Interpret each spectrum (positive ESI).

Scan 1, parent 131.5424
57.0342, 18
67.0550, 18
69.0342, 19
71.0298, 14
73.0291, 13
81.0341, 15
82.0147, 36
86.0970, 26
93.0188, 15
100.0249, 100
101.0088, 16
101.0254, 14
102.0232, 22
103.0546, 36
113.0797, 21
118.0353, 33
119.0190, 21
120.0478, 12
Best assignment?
No formula scored well. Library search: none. CE 27.5.

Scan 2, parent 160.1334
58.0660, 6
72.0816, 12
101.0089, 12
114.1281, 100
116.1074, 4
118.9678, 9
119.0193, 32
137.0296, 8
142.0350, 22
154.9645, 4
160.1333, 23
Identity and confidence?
Mass differences fit CH2O2 to 114.1281. Tentative composition C8H18NO2+. This spectrum alone may not be enough to confirm it. CE 27.5.

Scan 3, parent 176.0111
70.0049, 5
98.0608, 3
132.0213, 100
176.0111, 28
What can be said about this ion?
Mass differences fit CO2 to 132.0213. Formula candidates: C6H7ClNO3+ (score 0.37, explains 56%). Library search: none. CE 27.5.

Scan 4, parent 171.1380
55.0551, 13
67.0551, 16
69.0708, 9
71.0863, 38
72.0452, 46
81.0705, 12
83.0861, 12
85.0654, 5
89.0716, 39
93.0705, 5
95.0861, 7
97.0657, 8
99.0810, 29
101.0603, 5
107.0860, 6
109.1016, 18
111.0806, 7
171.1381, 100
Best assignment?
Peaks explained: 99.0810 C6H11O+, 71.0863 C5H11+. Ion C10H19O2+, likely [M+H]+ of C10H18O2; structure open. CE 27.5.
Ranked candidates for C10H18O2 [M+H]+: 3-methylnonane-2,4-dione, CCCCCC(=O)C(C)C(C)=O (12%); not listed (88%)

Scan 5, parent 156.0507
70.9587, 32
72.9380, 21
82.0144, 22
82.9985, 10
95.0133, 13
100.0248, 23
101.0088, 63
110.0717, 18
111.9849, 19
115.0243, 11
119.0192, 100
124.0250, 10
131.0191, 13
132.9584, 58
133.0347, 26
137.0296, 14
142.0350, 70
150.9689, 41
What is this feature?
Probably not a sample metabolite as such: magnesium adduct ion, MgC5H10NO3+. CE 27.5.

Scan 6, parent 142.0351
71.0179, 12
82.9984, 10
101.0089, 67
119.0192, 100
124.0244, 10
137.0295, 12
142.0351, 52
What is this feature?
Probably not a sample metabolite as such: magnesium adduct ion, MgC4H8NO3+. CE 27.5.

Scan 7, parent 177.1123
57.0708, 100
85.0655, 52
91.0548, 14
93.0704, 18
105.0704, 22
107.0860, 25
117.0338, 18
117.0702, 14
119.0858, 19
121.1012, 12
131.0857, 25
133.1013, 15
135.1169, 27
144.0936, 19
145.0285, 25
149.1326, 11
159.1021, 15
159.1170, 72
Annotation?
Mass differences fit H2O to 159.1021. Peaks explained: 105.0704 C8H9+, 93.0704 C7H9+, 85.0655 C5H9O+, 57.0708 C4H9+. Ion C8H17O4+, likely [M+H]+ of C8H16O4; structure open. CE 27.5.

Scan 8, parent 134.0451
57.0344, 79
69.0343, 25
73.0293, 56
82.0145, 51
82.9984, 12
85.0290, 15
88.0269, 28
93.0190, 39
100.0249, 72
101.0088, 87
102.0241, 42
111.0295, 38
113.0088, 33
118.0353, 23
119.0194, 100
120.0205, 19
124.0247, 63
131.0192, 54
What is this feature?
Small ions: 85.0290 C4H5O2+. No formula scored well. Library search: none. CE 27.5.

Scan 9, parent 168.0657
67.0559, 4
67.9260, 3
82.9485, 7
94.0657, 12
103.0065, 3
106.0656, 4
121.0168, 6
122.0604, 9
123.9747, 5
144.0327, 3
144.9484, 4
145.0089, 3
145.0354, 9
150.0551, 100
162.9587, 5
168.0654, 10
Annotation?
Mass differences fit H2O to 150.0551, C2H2O3 to 94.0657. Tentative composition C8H10NO3+. This spectrum alone may not be enough to confirm it. CE 27.5.

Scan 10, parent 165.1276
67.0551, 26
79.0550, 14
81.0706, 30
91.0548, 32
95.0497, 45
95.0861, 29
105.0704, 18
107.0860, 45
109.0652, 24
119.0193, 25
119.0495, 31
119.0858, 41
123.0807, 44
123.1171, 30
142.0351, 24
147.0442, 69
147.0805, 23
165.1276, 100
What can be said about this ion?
Mass differences fit C2H2O to 123.1171, C3H6 to 123.0807, C2H6O to 119.0858, C4H8 to 109.0652. Peaks explained: 123.0807 C8H11O+, 119.0858 C9H11+, 107.0860 C8H11+, 95.0497 C6H7O+. Composition C11H17O+; not identified further. CE 27.5.
Ranked candidates for C11H16O [M+H]+: Jasmone, CCC=CCC1=C(C)CCC1=O (16%); not listed (84%)

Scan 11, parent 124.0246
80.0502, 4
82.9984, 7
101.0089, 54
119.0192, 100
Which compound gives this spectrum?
Probably not a sample metabolite as such: magnesium adduct ion, MgC4H6NO2+. CE 27.5.

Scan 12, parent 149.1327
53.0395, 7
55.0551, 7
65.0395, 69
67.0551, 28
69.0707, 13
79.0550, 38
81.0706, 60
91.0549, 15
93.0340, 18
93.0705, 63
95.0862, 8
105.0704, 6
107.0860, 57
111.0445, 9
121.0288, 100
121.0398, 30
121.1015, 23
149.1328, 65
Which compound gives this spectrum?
Mass differences fit C2H4 to 121.1015, C3H6 to 107.0860, C4H8 to 93.0705, C5H8 to 81.0706. Composition C11H17+; not identified further. CE 27.5.

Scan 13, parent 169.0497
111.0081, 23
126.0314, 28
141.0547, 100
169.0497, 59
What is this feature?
Mass differences fit CO to 141.0547. Fragment formulas: 141.0547 C7H9O3+, 111.0081 C5H3O3+. [M+H]+ of C8H8O4; best candidate, uncertain: 2,6-Dimethoxyquinone, COC1=CC(=O)C=C(OC)C1=O. Class: Organooxygen compounds. CE 27.5.
Ranked candidates for C8H8O4 [M+H]+: 2,6-Dimethoxyquinone, COC1=CC(=O)C=C(OC)C1=O (66%); 2,5-Dimethoxy-1,4-benzoquinone, COC1=CC(=O)C(OC)=CC1=O (8%); 4,5-dimethoxycyclohexa-3,5-diene-1,2-dione, COC1=CC(=O)C(=O)C=C1OC (7%); 3,5-dimethoxycyclohexa-3,5-diene-1,2-dione, COC1=CC(=O)C(=O)C(OC)=C1 (3%); not listed (16%)

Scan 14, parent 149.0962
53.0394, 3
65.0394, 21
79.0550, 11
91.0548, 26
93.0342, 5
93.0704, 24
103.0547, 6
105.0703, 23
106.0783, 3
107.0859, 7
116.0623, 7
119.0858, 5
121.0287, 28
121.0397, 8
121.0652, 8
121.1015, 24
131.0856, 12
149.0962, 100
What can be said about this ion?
Mass differences fit H2O to 131.0856, CO to 121.1015, C2H4 to 121.0652, C2H2O to 107.0859. Composition C10H13O+; not identified further. CE 27.5.

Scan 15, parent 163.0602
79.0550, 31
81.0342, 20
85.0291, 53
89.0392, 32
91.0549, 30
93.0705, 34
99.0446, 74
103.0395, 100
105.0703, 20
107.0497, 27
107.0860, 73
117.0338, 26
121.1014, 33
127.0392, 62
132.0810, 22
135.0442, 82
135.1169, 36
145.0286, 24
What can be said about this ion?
Mass differences fit 2 H2O to 127.0392, C2H4O2 to 103.0395, CH2O2 + H2O to 99.0446. Composition C6H11O5+; not identified further. CE 27.5.

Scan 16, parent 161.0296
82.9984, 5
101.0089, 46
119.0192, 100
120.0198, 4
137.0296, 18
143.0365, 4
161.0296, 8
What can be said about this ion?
Probably not a sample metabolite as such: magnesium adduct ion, MgC4H9O5+. CE 27.5.

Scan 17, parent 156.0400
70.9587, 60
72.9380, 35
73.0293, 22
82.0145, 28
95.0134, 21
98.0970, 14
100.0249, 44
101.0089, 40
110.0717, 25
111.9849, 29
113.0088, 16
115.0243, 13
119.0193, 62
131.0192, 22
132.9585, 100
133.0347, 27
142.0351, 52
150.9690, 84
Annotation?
No formula scored well. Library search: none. CE 27.5.

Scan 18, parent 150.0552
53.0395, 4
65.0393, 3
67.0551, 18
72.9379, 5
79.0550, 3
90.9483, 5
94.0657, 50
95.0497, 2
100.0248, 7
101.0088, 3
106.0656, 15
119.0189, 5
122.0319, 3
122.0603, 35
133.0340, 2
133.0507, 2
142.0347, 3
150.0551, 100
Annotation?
Mass differences fit CO to 122.0603, CO2 to 106.0656. Assigned ions: 122.0603 C7H8NO+, 94.0657 C6H8N+, 67.0551 C5H7+. [M+H-H2O]+ of C8H9NO3, probably Pyridoxal, Cc1ncc(CO)c(C=O)c1O. Class: Pyridines and derivatives. CE 27.5.
Ranked candidates for C8H9NO3 [M+H-H2O]+: Pyridoxal, Cc1ncc(CO)c(C=O)c1O (73%); not listed (27%)

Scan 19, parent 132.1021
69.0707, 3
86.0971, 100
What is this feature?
Mass differences fit CH2O2 to 86.0971. [M+H]+ of C6H13NO2; a weak lead is Isoleucine, CCC(C)C(N)C(=O)O or something close to it. Class: Carboxylic acids and derivatives. CE 27.5.
Ranked candidates for C6H13NO2 [M+H]+: Isoleucine, CCC(C)C(N)C(=O)O (53%); Leucine, CC(C)CC(N)C(=O)O (9%); Norleucine, CCCCC(N)C(=O)O (3%); not listed (35%)

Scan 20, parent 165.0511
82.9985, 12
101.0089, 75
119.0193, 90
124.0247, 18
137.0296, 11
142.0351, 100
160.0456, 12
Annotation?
Probably not a sample metabolite as such: magnesium adduct ion, MgC6H9N2O2+. CE 27.5.

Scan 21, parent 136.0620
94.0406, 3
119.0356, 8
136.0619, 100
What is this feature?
Mass differences fit NH3 to 119.0356. Fragments: 119.0356 C5H3N4+, 94.0406 C4H4N3+. Composition C5H6N5+; not identified further. CE 27.5.

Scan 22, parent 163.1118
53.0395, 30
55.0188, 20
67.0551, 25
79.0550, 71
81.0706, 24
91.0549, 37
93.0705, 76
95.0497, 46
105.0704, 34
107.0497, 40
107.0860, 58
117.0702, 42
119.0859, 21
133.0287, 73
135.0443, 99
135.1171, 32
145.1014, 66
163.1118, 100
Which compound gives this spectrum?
Mass differences fit H2O to 145.1014, C2H6O to 117.0702, C4H8 to 107.0497, C5H8 to 95.0497. Composition C11H15O+; not identified further. CE 27.5.

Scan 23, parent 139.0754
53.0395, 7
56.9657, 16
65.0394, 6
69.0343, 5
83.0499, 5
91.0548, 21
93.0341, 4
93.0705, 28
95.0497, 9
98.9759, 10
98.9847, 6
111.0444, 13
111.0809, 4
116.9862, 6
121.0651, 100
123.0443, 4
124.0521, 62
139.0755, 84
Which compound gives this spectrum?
Mass differences fit H2O to 121.0651, C2H4 to 111.0444, CH2O2 to 93.0705. Tentative composition C8H11O2+. This spectrum alone may not be enough to confirm it. CE 27.5.

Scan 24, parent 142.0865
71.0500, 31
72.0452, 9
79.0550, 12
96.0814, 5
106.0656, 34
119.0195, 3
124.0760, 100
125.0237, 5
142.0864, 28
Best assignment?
Mass differences fit H2O to 124.0760, 2 H2O to 106.0656. Fragment formulas: 124.0760 C7H10NO+, 106.0656 C7H8N+, 71.0500 C4H7O+. Ion C7H12NO2+, likely [M+H]+ of C7H11NO2; structure open. CE 27.5.

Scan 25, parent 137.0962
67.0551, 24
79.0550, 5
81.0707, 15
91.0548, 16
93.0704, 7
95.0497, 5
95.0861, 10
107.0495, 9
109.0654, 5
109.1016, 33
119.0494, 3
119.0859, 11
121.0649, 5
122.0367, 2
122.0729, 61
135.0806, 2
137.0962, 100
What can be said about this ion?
Mass differences fit H2O to 119.0859, CO to 109.1016, C2H2O to 95.0861, C2H6O to 91.0548. Ion C9H13O+, likely [M+H]+ of C9H12O; structure open. CE 27.5.
Ranked candidates for C9H12O [M+H]+: 2,4,4-trimethylcyclohexa-2,5-dien-1-one, CC1=CC(C)(C)C=CC1=O (22%); 2,3,6-Trimethylphenol, Cc1ccc(C)c(O)c1C (15%); 2,3,5-trimethylphenol, Cc1cc(C)c(C)c(O)c1 (9%); 2,3,4-trimethylcyclohexa-2,5-dien-1-one, CC1=C(C)C(C)C=CC1=O (6%); 3,4,5-trimethylphenol, Cc1cc(O)cc(C)c1C (6%); not listed (42%)

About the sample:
Study organism: Canna indica
Acquired on: Q Exactive
Study: Reference metabolome of Canna indica, several tissues, redundant spectra removed
